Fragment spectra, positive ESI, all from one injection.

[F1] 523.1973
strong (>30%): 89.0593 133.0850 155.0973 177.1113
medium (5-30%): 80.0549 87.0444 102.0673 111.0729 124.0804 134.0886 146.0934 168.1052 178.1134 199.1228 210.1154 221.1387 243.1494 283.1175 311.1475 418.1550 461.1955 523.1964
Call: Low-mass fragments fit 89.0593 C4H9O2+, 87.0444 C4H7O2+. Commonly read as 89.0593 (polyethylene glycol unit), though other structures fit. RT = 3.8 min

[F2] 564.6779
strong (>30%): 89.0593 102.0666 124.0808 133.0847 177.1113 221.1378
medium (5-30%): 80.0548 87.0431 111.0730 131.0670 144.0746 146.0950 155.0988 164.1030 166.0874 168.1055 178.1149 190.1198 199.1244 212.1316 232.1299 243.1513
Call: Low-mass fragments fit 89.0593 C4H9O2+, 87.0431 C4H7O2+. Commonly read as 89.0593 (polyethylene glycol unit), though other structures fit. RT = 3.9 min

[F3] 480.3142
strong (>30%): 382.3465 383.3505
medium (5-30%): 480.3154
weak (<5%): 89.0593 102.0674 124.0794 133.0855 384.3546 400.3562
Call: Likely formula C27H45NO4S ([M+H]+, ion C27H46NO4S+). Class: Steroids and steroid derivatives. Confidence 0.79. RT = 4.0 min.
Annotated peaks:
  382.3465 C27H44N+ (loss of H2O4S)
  480.3154 precursor

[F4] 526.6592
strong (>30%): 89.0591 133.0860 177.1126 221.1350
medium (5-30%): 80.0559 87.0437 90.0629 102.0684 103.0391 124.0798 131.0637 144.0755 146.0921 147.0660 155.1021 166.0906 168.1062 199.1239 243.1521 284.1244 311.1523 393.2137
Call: Low-mass fragments fit 89.0591 C4H9O2+, 87.0437 C4H7O2+. Commonly read as 89.0591 (polyethylene glycol unit), though other structures fit. RT = 3.8 min

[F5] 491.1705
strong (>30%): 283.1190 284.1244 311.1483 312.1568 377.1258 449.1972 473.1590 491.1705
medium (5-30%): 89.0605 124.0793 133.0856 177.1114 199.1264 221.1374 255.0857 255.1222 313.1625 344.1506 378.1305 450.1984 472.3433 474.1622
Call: Likely formula C21H26N6O6S ([M+H]+, ion C21H27N6O6S+). Class: Benzene and substituted derivatives. Confidence 0.95. RT = 4.0 min.
Annotated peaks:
  199.1264 C10H19N2S+
  377.1258 C17H21N4O4S+ (loss of C4H6N2O2)
  473.1590 C21H25N6O5S+ (loss of H2O)
  491.1705 precursor

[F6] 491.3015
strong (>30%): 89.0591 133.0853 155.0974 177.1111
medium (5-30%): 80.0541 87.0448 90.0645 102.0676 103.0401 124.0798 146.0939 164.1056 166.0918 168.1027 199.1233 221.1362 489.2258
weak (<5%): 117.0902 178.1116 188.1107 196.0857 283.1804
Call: Ion formula probably C28H43O7+. This ion alone may not settle the call. Confidence 0.51. RT = 3.8 min.
Annotated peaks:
  87.0448 C4H7O2+
  117.0902 C6H13O2+

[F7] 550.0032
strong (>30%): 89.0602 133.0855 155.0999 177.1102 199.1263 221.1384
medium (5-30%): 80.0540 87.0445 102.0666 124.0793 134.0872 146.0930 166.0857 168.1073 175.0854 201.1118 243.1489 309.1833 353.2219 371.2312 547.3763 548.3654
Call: Low-mass fragments fit 89.0602 C4H9O2+, 87.0445 C4H7O2+. Commonly read as 89.0602 (polyethylene glycol unit), though other structures fit. RT = 3.9 min

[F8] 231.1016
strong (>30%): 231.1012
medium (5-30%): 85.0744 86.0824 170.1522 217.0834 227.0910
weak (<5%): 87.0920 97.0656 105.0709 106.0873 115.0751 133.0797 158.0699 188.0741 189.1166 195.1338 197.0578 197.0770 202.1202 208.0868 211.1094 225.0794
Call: Ion formula probably C14H15O3+. This scan alone may not settle the call. RT = 3.8 min

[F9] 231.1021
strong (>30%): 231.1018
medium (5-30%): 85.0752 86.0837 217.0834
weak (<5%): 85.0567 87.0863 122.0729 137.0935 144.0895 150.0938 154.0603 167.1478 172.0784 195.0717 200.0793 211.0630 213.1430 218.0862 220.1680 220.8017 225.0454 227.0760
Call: Ion formula probably C14H15O3+. This scan alone may not settle the call. RT = 3.8 min

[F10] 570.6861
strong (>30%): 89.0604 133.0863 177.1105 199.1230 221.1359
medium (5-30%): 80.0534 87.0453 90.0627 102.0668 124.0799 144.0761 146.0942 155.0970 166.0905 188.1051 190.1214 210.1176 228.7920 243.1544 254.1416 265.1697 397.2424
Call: Low-mass fragments fit 89.0604 C4H9O2+. Commonly read as 89.0604 (polyethylene glycol unit), though other structures fit. RT = 3.9 min

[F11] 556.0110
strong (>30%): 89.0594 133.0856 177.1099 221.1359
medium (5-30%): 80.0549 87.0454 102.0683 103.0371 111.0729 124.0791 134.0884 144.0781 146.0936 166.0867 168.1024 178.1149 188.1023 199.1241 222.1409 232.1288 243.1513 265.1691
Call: Low-mass fragments fit 168.1024 C9H14NO2+, 89.0594 C4H9O2+. Commonly read as 89.0594 (polyethylene glycol unit), though other structures fit. RT = 3.9 min

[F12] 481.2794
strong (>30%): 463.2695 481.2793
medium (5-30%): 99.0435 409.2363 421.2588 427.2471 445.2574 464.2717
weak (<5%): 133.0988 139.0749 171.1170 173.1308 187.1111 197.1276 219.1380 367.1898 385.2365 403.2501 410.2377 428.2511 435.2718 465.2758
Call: Likely formula C26H40O8 ([M+H]+, ion C26H41O8+). Confidence 0.80. RT = 3.9 min.
Annotated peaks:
  99.0435 C5H7O2+
  139.0749 C8H11O2+
  173.1308 C13H17+
  187.1111 C13H15O+
  219.1380 C14H19O2+
  367.1898 C23H27O4+ (loss of C3H14O4)
  385.2365 C24H33O4+ (loss of C2H8O4)
  409.2363 C26H33O4+ (loss of H8O4)
  421.2588 C24H37O6+ (loss of C2H4O2)
  427.2471 C26H35O5+ (loss of 3 H2O)
  435.2718 C25H39O6+ (loss of CH2O2)
  445.2574 C26H37O6+ (loss of 2 H2O)
  463.2695 C26H39O7+ (loss of H2O)
  481.2793 precursor

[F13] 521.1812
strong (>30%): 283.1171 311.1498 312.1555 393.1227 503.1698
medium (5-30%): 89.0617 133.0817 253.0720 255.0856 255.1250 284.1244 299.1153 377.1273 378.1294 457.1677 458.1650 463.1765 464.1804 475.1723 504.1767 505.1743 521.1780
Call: Losses from the precursor: H2O to 503.1698, CH2O2 to 475.1723. Ranked ion formulas (unconfirmed): C30H25N4O5+ 0.48. RT = 3.9 min

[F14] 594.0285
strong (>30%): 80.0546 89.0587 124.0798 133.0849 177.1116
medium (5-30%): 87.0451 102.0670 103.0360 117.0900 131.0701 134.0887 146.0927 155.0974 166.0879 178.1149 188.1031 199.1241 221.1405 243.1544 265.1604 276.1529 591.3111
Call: Ion formula probably C25H20BrF3N3O4S+. This ion alone may not settle the call. Confidence 0.53. RT = 3.9 min.
Annotated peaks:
  103.0360 C5H5F2+
  117.0900 C6H13O2+
  131.0701 C6H11O3+

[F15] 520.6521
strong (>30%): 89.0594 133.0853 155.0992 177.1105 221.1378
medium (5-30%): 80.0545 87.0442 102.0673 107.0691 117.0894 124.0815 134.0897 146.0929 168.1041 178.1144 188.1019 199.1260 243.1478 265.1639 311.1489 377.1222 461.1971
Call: Low-mass fragments fit 107.0691 C4H11O3+, 89.0594 C4H9O2+, 87.0442 C4H7O2+. Commonly read as 89.0594 (polyethylene glycol unit), though other structures fit. RT = 3.8 min

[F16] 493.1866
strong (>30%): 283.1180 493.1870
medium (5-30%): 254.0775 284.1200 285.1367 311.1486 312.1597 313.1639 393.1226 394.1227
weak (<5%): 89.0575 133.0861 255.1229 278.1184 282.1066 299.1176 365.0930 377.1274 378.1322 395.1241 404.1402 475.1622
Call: Ion formula probably C21H29N6O6S+. Confidence 0.50. RT = 3.8 min.
Annotated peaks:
  377.1274 C17H21N4O4S+ (loss of C4H8N2O2)
  393.1226 C17H21N4O5S+ (loss of C4H8N2O)
  493.1870 precursor

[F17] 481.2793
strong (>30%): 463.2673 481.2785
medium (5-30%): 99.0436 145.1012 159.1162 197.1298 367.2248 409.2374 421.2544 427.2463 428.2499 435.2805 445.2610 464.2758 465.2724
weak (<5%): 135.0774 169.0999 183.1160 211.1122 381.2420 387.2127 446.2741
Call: Likely formula C26H40O8 ([M+H]+, ion C26H41O8+). Confidence 0.77. RT = 3.8 min.
Annotated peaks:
  99.0436 C5H7O2+
  145.1012 C11H13+
  159.1162 C12H15+
  169.0999 C13H13+
  183.1160 C14H15+
  197.1298 C15H17+
  211.1122 C15H15O+
  367.2248 C24H31O3+ (loss of C2H10O5)
  381.2420 C25H33O3+ (loss of CH8O5)
  387.2127 C23H31O5+ (loss of C3H10O3)
  409.2374 C26H33O4+ (loss of H8O4)
  421.2544 C24H37O6+ (loss of C2H4O2)
  427.2463 C26H35O5+ (loss of 3 H2O)
  463.2673 C26H39O7+ (loss of H2O)
  481.2785 precursor

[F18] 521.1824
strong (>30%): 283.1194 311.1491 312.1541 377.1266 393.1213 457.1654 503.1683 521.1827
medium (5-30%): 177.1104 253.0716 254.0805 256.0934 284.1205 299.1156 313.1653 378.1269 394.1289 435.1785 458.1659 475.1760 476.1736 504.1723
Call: Losses from the precursor: H2O to 503.1683, CH2O2 to 475.1760, CH2O2 + H2O to 457.1654. Ranked ion formulas (unconfirmed): C30H25N4O5+ 0.11. RT = 4.0 min

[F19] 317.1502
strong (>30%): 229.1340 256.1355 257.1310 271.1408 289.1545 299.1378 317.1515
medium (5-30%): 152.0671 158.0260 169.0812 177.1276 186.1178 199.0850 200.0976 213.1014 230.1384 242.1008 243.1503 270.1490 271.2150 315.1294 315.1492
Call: Losses from the precursor: H2O to 299.1378, CO to 289.1545, C2H2O3 to 243.1503. RT = 4.0 min

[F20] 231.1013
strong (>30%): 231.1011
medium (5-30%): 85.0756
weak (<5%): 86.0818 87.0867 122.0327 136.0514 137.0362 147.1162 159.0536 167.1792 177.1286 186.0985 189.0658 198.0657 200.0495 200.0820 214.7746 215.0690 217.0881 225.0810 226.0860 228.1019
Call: Ion formula probably C14H15O3+. This scan alone may not settle the call. RT = 3.8 min

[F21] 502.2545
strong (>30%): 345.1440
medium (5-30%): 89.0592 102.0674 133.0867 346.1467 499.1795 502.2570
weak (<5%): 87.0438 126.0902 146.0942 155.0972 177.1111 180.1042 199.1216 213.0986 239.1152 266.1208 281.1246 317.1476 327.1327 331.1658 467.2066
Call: Low-mass fragments fit 89.0592 C4H9O2+. Ranked ion formulas (unconfirmed): C24H41NO8P+ 0.16. RT = 4.0 min

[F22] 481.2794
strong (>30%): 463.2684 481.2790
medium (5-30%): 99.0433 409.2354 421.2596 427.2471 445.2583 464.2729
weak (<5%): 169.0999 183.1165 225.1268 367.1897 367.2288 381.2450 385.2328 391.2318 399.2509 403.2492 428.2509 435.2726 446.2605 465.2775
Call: Likely formula C26H40O8 ([M+H]+, ion C26H41O8+). Confidence 0.79. RT = 3.8 min.
Annotated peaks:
  99.0433 C5H7O2+
  183.1165 C14H15+
  367.1897 C23H27O4+ (loss of C3H14O4)
  367.2288 C17H35O8+ (loss of C9H6)
  381.2450 C18H37O8+ (loss of C8H4)
  399.2509 C25H35O4+ (loss of CH6O4)
  403.2492 C24H35O5+ (loss of C2H6O3)
  409.2354 C26H33O4+ (loss of H8O4)
  421.2596 C24H37O6+ (loss of C2H4O2)
  427.2471 C26H35O5+ (loss of 3 H2O)
  435.2726 C25H39O6+ (loss of CH2O2)
  445.2583 C26H37O6+ (loss of 2 H2O)
  463.2684 C26H39O7+ (loss of H2O)
  481.2790 precursor

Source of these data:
Sample origin: Homo sapiens
Acquired on: maXis impact HD
Preparation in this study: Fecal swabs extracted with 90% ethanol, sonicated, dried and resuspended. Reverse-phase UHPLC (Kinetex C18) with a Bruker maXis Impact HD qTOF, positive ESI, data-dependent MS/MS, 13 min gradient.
Extract: 90% ethanol-water
Method: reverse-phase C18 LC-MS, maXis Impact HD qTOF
Material: stool (fecal swab)
Study: American Gut Phase 1 - Metabolomics
Keywords: human, stool, fecal, metabolome
